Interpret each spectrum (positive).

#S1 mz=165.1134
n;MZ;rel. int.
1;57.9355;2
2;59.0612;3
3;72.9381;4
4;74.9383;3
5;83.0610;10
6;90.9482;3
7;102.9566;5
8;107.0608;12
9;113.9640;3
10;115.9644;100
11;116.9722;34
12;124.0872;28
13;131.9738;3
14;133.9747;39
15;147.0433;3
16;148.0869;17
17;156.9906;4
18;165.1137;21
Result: Ion formula probably C8H13N4+. A better scan would help confirm this. Some main peaks are unassigned, so the spectrum may be mixed. Retention time: 8.4 min.

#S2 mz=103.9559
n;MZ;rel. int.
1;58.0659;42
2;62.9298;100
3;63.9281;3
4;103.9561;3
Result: Reads as inorganic or metal-containing ion. A better scan would help confirm this. Retention time: 8.4 min.

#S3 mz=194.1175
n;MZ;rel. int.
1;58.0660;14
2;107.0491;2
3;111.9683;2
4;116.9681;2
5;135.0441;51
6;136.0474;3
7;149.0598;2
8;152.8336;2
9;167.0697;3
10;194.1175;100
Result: Tentatively (4-carboxyphenyl)methyl-trimethylazanium, C[N+](C)(C)Cc1ccc(C(=O)O)cc1 (C11H16NO2, [M]+). Retention time: 8.4 min.
Ranked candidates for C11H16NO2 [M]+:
- (4-carboxyphenyl)methyl-trimethylazanium, C[N+](C)(C)Cc1ccc(C(=O)O)cc1 (57%)
- (3-carboxyphenyl)methyl-trimethylazanium, C[N+](C)(C)Cc1cccc(C(=O)O)c1 (6%)
- something else (37%)
Fragment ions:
- 58.0660: C3H8N+
- 107.0491: C7H7O+ loss of C4H9NO
- 135.0441: C8H7O2+ loss of C3H9N
- 149.0598: C9H9O2+ loss of C2H7N
- 194.1175: C11H16NO2+ (precursor)

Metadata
Organism: Rattus norvegicus
Mass spectrometer: Q Exactive
Study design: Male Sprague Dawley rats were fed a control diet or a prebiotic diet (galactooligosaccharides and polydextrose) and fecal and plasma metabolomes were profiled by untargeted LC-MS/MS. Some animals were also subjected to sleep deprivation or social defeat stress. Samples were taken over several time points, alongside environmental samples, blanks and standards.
Sample: strain: Sprague Dawley; material: feces; extract: methanol-water methanol-water (1:1); method: C18 reverse phase, positive mode, Q Exactive; latitude and longitude as deposited: 42.06 N, 87.67 W; time: time point 1; treatment: prebiotic diet (GOS and polydextrose)
Data set: ONR Primary - Stool and Plasma
Tags: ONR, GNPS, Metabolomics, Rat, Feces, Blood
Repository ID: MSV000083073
